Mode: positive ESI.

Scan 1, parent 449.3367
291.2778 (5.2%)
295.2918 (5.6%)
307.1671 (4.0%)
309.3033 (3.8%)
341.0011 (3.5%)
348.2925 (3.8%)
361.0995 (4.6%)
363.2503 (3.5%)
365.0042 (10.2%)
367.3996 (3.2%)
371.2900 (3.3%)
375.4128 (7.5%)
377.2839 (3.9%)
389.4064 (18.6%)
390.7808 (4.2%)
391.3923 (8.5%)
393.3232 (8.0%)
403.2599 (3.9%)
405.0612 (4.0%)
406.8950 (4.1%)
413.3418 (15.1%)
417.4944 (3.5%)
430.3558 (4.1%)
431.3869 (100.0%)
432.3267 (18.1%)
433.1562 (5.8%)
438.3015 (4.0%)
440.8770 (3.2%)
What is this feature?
Best ion formula, uncertain: C26H45N2O4+. This scan alone may not settle the call. Much of the strong signal is not assigned to this ion. Observed at 34.3 min.

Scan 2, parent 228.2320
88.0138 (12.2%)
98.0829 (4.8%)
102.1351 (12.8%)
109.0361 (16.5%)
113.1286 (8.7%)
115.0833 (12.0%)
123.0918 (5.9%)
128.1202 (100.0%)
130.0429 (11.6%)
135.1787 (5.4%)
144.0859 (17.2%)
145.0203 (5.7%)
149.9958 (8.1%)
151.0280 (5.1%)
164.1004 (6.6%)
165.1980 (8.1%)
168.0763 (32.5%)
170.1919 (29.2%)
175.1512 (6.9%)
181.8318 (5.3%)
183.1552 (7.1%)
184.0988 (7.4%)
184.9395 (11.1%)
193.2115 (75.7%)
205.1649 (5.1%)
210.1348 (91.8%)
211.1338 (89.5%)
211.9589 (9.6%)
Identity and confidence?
Best ion formula, uncertain: C14H30NO+. Much of the strong signal is not assigned to this ion. Observed at 34.4 min.

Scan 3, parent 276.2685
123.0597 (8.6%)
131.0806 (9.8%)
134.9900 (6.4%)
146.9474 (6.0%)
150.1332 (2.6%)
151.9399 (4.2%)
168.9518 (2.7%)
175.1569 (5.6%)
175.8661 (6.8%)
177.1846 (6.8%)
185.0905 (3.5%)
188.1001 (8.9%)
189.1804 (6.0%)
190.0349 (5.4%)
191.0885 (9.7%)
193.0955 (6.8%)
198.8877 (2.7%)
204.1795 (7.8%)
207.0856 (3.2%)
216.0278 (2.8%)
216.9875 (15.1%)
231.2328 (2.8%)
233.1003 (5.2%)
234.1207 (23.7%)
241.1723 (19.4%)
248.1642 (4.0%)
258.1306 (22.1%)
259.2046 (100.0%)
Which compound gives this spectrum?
Composition C19H34N+; not identified further. This scan alone may not settle the call. Much of the strong signal is not assigned to this ion. Observed at 34.5 min.

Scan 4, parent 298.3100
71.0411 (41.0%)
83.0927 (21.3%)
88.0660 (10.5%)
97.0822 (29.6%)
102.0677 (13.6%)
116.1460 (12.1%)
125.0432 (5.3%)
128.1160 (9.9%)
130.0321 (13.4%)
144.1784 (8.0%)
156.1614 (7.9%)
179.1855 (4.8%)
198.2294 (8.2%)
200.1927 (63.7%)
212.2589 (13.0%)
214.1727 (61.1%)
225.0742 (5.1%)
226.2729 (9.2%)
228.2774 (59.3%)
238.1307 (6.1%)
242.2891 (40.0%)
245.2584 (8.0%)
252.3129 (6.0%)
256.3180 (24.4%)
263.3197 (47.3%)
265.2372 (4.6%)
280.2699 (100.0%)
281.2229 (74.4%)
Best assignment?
Best ion formula, uncertain: C19H40NO+. Much of the strong signal is not assigned to this ion. Observed at 34.6 min.

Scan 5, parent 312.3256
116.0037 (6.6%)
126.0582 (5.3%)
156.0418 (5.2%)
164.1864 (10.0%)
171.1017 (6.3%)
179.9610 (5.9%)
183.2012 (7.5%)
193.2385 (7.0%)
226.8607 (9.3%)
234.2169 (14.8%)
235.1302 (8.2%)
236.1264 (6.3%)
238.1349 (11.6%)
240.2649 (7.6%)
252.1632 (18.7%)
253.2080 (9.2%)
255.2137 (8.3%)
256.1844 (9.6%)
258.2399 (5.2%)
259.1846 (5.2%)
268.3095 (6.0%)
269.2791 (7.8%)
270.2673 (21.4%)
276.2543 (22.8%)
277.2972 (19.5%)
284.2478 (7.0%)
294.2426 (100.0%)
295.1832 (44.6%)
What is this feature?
Best ion formula, uncertain: C20H42NO+. This scan alone may not settle the call. Observed at 34.6 min.

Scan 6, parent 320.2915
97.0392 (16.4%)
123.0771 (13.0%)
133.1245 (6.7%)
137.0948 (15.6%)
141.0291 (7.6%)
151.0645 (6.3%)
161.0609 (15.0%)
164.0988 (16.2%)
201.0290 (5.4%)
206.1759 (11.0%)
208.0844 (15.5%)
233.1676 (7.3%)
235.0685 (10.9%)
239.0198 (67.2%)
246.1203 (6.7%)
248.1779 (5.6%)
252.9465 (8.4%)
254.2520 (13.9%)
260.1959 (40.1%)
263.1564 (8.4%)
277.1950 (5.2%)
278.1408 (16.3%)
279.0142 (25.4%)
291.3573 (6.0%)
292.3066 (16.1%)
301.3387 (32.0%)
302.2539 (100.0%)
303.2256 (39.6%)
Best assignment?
Best ion formula, uncertain: C19H39NNaO+. Another ion of the same compound would help confirm this. Much of the strong signal is not assigned to this ion. Observed at 34.7 min.

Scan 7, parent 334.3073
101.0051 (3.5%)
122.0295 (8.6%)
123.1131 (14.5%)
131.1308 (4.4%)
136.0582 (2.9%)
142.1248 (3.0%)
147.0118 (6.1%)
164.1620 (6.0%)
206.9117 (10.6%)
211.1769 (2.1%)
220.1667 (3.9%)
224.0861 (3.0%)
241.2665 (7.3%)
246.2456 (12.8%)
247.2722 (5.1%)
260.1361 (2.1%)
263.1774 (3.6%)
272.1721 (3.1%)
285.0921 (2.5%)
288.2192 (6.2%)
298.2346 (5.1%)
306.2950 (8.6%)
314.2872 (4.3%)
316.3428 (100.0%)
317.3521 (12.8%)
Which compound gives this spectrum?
Best ion formula, uncertain: C20H41NNaO+. Another ion of the same compound would help confirm this. Much of the strong signal is not assigned to this ion. Observed at 34.8 min.

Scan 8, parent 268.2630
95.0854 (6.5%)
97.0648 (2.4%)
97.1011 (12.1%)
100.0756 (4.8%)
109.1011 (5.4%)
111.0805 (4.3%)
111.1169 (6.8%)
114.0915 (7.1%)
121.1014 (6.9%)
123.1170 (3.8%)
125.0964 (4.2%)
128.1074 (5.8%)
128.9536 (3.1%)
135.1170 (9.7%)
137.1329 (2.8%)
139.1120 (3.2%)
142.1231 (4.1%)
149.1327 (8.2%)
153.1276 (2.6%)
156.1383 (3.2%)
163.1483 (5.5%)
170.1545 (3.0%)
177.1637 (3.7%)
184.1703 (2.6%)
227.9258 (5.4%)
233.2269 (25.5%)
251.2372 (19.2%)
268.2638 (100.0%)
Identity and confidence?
A weak lead: FA 17:1 amide, C17H33NO, [M+H]+. Observed at 34.8 min.
Peaks: m/z 268.2638 C17H34NO+ (precursor) | m/z 251.2372 C17H31O+ | m/z 233.2269 C17H29+ | m/z 184.1703 C11H22NO+ | m/z 170.1545 C10H20NO+ | m/z 156.1383 C9H18NO+ | m/z 153.1276 C10H17O+ | m/z 142.1231 C8H16NO+ | m/z 139.1120 C9H15O+ | m/z 137.1329 C10H17+ | m/z 135.1170 C10H15+ | m/z 128.1074 C7H14NO+ | m/z 125.0964 C8H13O+ | m/z 123.1170 C9H15+ | m/z 121.1014 C9H13+ | m/z 114.0915 C6H12NO+ | m/z 111.1169 C8H15+ | m/z 111.0805 C7H11O+ | m/z 109.1011 C8H13+ | m/z 100.0756 C5H10NO+ | m/z 97.1011 C7H13+ | m/z 97.0648 C6H9O+ | m/z 95.0854 C7H11+

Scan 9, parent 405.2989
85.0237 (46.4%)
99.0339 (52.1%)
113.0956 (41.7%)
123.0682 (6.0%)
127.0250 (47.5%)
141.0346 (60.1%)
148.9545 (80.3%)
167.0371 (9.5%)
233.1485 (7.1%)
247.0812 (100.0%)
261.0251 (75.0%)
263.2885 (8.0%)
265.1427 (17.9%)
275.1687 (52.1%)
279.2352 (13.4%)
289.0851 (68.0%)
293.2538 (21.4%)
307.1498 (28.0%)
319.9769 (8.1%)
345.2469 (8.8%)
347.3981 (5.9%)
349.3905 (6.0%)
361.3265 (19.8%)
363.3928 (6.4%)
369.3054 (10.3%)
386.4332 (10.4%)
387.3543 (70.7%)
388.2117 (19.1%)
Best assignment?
Best ion formula, uncertain: C25H41O4+. Much of the strong signal is not assigned to this ion. Observed at 35.0 min.

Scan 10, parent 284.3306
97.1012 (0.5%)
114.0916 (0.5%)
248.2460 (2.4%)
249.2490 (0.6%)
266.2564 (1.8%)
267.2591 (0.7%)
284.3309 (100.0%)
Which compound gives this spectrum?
Not annotated. Observed at 35.0 min.

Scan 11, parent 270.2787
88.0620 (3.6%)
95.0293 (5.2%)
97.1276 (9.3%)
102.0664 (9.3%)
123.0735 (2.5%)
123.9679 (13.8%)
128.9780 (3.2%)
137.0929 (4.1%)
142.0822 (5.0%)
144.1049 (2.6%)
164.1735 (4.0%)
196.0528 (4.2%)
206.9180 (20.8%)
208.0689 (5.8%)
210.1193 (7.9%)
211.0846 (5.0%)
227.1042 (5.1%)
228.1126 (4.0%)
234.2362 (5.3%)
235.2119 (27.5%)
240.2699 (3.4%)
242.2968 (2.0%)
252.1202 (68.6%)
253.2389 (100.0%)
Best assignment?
Best ion formula, uncertain: C17H36NO+. This scan alone may not settle the call. Much of the strong signal is not assigned to this ion. Observed at 35.1 min.

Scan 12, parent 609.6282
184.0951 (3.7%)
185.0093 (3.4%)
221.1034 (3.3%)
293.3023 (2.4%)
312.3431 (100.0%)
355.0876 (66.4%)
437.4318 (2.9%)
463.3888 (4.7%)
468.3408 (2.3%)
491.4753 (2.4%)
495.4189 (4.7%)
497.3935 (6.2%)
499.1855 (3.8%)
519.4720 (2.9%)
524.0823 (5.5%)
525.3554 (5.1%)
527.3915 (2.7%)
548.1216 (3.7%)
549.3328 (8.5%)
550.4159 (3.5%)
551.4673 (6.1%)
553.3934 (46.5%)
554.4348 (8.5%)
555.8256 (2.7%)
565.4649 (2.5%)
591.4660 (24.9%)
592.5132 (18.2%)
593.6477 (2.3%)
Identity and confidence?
Likely siloxane background ion. This scan alone may not settle the call. Observed at 35.1 min.

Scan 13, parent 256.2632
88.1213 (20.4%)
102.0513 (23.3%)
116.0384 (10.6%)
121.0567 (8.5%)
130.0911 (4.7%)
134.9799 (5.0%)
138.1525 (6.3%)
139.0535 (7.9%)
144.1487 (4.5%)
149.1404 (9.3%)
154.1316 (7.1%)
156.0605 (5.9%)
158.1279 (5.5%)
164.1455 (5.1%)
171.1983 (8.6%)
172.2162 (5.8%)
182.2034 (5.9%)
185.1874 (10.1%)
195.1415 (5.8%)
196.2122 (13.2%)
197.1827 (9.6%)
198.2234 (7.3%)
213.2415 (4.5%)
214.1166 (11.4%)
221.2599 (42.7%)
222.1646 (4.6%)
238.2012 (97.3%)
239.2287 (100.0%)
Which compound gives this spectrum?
Best ion formula, uncertain: C16H34NO+. This scan alone may not settle the call. Much of the strong signal is not assigned to this ion. Observed at 35.2 min.

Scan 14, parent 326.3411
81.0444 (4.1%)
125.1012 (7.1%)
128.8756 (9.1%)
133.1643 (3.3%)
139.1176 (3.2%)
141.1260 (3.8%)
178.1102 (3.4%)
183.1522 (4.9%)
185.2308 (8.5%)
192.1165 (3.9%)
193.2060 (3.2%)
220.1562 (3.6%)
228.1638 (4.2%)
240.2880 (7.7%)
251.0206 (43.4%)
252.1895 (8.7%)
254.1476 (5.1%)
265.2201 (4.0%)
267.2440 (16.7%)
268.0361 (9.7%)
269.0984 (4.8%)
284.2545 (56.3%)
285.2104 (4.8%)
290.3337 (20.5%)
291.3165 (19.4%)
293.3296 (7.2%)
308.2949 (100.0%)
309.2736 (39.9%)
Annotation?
Composition C21H44NO+; not identified further. This scan alone may not settle the call. Much of the strong signal is not assigned to this ion. Observed at 35.3 min.

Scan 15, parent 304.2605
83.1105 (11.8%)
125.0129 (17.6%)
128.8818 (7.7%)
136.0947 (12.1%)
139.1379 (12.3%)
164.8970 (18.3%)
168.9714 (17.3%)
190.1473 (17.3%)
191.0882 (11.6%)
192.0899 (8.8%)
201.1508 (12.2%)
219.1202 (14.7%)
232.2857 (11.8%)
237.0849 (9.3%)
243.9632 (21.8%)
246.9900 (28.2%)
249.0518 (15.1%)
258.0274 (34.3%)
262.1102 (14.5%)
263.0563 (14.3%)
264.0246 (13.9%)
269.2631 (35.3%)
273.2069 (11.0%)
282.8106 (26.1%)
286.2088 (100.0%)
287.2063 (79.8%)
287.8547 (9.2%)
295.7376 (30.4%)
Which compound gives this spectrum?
Best ion formula, uncertain: C18H35NNaO+. Another ion of the same compound would help confirm this. Much of the strong signal is not assigned to this ion. Observed at 35.3 min.

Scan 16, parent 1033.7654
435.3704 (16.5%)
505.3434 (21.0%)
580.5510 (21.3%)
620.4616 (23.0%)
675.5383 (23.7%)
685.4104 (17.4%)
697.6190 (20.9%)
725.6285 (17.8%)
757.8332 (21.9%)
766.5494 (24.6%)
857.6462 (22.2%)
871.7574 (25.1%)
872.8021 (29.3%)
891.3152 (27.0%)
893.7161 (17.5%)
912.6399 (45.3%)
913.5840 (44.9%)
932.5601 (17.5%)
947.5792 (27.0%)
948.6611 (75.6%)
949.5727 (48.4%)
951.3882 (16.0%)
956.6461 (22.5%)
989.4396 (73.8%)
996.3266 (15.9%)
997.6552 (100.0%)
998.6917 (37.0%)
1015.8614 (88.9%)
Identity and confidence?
Best ion formula, uncertain: C59H105N2O12+. Another ion of the same compound would help confirm this. Much of the strong signal is not assigned to this ion. Observed at 35.3 min.

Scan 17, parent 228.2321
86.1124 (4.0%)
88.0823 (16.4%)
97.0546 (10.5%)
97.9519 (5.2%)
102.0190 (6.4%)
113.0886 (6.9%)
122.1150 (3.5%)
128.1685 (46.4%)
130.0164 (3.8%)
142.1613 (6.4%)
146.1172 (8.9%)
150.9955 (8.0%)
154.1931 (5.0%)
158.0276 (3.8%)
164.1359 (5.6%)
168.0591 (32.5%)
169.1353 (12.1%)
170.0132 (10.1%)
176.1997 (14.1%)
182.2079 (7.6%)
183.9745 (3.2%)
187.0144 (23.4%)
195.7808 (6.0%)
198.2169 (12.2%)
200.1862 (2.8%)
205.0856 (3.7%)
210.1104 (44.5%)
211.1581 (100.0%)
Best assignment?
Best ion formula, uncertain: C14H30NO+. This scan alone may not settle the call. Much of the strong signal is not assigned to this ion. Observed at 35.4 min.

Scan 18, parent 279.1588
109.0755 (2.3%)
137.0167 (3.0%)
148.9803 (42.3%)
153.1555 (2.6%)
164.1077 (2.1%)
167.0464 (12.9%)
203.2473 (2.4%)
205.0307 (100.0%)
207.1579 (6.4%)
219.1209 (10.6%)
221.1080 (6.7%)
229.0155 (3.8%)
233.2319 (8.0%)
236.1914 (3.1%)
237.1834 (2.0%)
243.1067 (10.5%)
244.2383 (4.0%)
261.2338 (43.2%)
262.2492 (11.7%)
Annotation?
Best ion formula, uncertain: C16H23O4+. This scan alone may not settle the call. Much of the strong signal is not assigned to this ion. Observed at 35.5 min.

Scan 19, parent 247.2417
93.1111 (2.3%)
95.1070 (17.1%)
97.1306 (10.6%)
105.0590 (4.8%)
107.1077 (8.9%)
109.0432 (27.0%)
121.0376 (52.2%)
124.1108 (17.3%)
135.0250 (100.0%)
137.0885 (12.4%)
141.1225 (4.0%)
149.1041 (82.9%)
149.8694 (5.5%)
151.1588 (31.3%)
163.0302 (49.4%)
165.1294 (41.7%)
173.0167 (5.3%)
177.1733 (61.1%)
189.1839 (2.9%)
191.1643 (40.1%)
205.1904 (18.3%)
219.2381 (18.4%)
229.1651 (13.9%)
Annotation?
Composition C18H31+; not identified further. This scan alone may not settle the call. Much of the strong signal is not assigned to this ion. Observed at 35.6 min.

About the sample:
Organism: Homo sapiens
Acquired on: LTQ Orbitrap Velos
Study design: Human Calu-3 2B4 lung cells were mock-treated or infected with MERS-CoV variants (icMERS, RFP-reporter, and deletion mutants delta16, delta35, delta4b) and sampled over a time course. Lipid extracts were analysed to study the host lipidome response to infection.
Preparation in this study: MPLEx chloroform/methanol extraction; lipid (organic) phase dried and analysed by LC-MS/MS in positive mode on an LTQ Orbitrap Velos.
Method: lipidomics, positive mode
Treatment: MERS-CoV delta35 mutant infection
Time: 24 hours
Material: Calu-3 2B4 cells
Title: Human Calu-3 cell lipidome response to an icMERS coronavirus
